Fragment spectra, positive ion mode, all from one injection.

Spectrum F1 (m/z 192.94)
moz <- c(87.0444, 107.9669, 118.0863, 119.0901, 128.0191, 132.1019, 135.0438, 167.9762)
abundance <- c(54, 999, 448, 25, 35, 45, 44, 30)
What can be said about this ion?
Unknown. Retention 3.0 min.

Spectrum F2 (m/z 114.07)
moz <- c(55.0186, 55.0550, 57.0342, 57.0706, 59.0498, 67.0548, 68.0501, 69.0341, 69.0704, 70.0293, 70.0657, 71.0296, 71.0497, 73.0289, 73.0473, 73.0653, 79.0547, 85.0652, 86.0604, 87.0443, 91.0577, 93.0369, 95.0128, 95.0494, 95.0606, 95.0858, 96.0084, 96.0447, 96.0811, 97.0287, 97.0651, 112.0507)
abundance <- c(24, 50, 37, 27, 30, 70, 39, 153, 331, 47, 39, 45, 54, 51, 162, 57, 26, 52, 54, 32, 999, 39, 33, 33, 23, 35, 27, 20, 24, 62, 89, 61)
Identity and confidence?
By mass alone: 73.0653 C4H9O+, 73.0289 C3H5O2+, 71.0497 C4H7O+, 69.0704 C5H9+, 69.0341 C4H5O+, 67.0548 C5H7+. Retention 3.0 min.

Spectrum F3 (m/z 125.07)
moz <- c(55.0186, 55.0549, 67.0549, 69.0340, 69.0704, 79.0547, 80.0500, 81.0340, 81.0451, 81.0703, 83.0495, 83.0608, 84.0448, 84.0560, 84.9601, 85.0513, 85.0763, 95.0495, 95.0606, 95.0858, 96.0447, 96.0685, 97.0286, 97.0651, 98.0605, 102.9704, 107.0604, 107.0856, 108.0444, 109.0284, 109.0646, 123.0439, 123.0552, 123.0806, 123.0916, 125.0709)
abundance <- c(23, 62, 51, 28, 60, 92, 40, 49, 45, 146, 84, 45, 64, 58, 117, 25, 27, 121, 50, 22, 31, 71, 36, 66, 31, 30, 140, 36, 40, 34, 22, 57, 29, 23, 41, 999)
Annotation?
By mass alone: 123.0552 C6H7N2O+, 108.0444 C6H6NO+, 107.0604 C6H7N2+, 98.0605 C5H8NO+, 97.0651 C6H9O+, 96.0447 C5H6NO+, 95.0606 C5H7N2+, 95.0495 C6H7O+, 85.0763 C4H9N2+, 84.0560 C3H6N3+, 84.0448 C4H6NO+, 83.0608 C4H7N2+, 83.0495 C5H7O+, 81.0703 C6H9+, 81.0451 C4H5N2+, 81.0340 C5H5O+, 80.0500 C5H6N+, 79.0547 C6H7+, 69.0704 C5H9+, 69.0340 C4H5O+, 67.0549 C5H7+. Often a marker: 84.0448 (glutamate or glutamine fragment); isomers are possible. Retention 3.0 min.

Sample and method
Organism: Nostoc punctiforme
MS platform: Q Exactive
Preparation in this study: Colonies and surrounding agar extracted; analysed by UPLC-MS on a Q Exactive.
Study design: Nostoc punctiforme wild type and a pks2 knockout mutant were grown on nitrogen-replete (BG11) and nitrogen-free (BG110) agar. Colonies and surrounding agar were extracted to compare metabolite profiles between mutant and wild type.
Sample: strain: ATCC 29133 (PCC 73102); genotype: pks2 knockout; medium: BG11 agar (with nitrogen); extract: colony and surrounding agar
Project: Nostoc punctiforme ATCC 29133
Accession: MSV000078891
